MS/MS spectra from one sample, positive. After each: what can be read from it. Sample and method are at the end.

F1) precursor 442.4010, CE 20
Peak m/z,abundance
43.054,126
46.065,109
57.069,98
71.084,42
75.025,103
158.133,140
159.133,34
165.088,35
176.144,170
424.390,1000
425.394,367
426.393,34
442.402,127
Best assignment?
Mass differences fit H2O to 424.390. Small ions: 57.069 C4H9+, 46.065 C2H8N+, 43.054 C3H7+. Retention time: 1161 s.

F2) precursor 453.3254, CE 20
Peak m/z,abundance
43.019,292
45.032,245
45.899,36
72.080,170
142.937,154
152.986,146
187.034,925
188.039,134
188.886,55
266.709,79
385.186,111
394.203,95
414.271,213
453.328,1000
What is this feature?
Small ions: 72.080 C4H10N+, 45.032 C2H5O+, 43.019 C2H3O+. Retention time: 1204 s.

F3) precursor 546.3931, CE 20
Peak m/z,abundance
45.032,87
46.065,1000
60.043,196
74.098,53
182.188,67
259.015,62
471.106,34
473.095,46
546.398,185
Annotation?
Tentative formulas, best first: C33H56NO3S+ 0.15; C36H52NO3+ 0.14; C29H56NO8+ 0.13. Small ions: 74.098 C4H12N+, 60.043 C2H6NO+, 46.065 C2H8N+, 45.032 C2H5O+. Retention time: 1126 s.

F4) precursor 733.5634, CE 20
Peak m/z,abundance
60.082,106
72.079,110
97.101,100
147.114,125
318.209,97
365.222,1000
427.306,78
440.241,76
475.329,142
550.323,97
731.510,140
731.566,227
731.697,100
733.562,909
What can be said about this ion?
Small ions: 97.101 C7H13+, 72.079 C4H10N+, 60.082 C3H10N+. Retention time: 1165 s.

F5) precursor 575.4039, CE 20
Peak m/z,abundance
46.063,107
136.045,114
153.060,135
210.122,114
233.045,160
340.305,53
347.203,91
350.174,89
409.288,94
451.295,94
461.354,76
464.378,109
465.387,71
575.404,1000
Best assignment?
Small ions: 46.063 C2H8N+. Retention time: 1169 s.

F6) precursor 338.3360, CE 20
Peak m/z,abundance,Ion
41.039,395,C3H5+
41.047,206,
43.054,306,C3H7+
55.053,428,C4H7+
57.068,383,C4H9+
57.082,322,
69.068,417,C5H9+
83.085,1000,C6H11+
85.100,317,C6H13+
135.117,283,C10H15+
158.159,261,
220.210,256,
266.254,233,
321.304,311,
Which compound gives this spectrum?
Ion formula C22H44NO+; adduct and structure open. This scan alone may not settle the call. Confidence 0.95. Retention time: 1126 s.

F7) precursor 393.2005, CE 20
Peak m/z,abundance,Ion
40.961,42,
41.037,100,C3H5+
45.034,67,C2H5O+
46.064,284,C2H8N+
57.069,1000,C4H9+
59.989,49,CH2NS+
116.051,241,C5H10NS+
116.069,40,
150.024,44,
151.094,50,
172.113,329,C9H18NS+
192.139,44,
204.084,70,
264.050,58,C10H18NOS3+
What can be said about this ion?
Best ion formula, uncertain: C18H37N2OS3+. Confidence 0.53. Retention time: 1127 s.

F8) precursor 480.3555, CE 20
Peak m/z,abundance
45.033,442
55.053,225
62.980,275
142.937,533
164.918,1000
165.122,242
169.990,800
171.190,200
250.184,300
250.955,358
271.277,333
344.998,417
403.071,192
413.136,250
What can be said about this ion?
Small ions: 55.053 C4H7+, 45.033 C2H5O+. Retention time: 1188 s.

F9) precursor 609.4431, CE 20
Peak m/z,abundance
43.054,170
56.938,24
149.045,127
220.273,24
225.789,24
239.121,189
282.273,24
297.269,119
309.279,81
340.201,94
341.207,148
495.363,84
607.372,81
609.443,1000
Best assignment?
Tentative formulas, best first: C32H66O8P+ 0.43; C34H61N2O7+ 0.11. Small ions: 43.054 C3H7+. Retention time: 1146 s.

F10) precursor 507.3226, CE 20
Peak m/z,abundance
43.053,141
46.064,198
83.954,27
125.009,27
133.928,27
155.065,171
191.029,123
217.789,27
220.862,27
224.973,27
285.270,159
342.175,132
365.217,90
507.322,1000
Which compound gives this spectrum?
Small ions: 46.064 C2H8N+, 43.053 C3H7+. Retention time: 1189 s.

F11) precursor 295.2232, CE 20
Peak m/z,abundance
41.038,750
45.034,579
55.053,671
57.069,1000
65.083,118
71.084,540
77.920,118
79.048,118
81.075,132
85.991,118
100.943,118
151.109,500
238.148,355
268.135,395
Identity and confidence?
Tentative formulas, best first: C18H31O3+ 0.57. Assuming C18H31O3+: peaks explained: 151.109 C10H15O+, 71.084 C5H11+, 57.069 C4H9+, 55.053 C4H7+, 45.034 C2H5O+, 41.038 C3H5+. Retention time: 1119 s.

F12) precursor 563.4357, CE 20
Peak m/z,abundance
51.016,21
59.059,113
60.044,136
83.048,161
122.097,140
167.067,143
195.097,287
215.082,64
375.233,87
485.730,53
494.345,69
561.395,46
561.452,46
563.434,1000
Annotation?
Small ions: 122.097 C8H12N+, 60.044 C2H6NO+, 59.059 C2H7N2+. Retention time: 1155 s.

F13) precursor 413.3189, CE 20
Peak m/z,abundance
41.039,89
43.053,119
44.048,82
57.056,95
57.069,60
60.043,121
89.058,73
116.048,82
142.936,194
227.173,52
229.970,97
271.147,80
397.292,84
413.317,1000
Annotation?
Small ions: 89.058 C4H9O2+, 60.043 C2H6NO+, 57.069 C4H9+, 44.048 C2H6N+, 43.053 C3H7+, 41.039 C3H5+. Retention time: 1144 s.

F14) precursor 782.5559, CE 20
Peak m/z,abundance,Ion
60.044,169,C2H6NO+
61.047,194,
102.089,370,
135.113,190,
146.980,535,C2H5NaO4P+
172.115,158,
184.070,1000,
247.093,169,
325.138,162,
341.260,148,
478.320,148,C22H50NNaO6P+
723.483,166,C39H73NaO8P+ loss of C3H9N
780.537,257,
782.557,524,C42H82NNaO8P+ (precursor)
What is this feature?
Ion formula C42H82NNaO8P+; adduct and structure open. This scan alone may not settle the call. Confidence 0.96. Retention time: 1165 s.

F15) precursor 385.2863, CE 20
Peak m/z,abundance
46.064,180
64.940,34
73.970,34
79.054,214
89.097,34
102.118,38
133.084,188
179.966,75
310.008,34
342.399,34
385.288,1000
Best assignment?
Small ions: 89.097 C5H13O+, 46.064 C2H8N+. Retention time: 1188 s.

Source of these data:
Source: Homo sapiens
Mass spectrometer: Bruker TIMS tof MS
Study design: Evaluates filter aided sample preparation (FASP) as a way to isolate both protein and metabolite fractions from one urine sample. Metabolite profiles of FASP filtrate and FASP residue (concentrate) are compared with untreated raw urine by LC-MS.
Preparation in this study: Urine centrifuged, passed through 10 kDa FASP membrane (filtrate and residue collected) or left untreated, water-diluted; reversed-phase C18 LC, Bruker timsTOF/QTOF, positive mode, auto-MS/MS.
Material: urine
Extract: FASP filtrate
Sample metadata: sample source: Urine; chromatography: Reversed phase; Bruker Intensity Solo 1.8 C18-2 (2.1 × 100 mm 1.8 μm 90 Å)
Project: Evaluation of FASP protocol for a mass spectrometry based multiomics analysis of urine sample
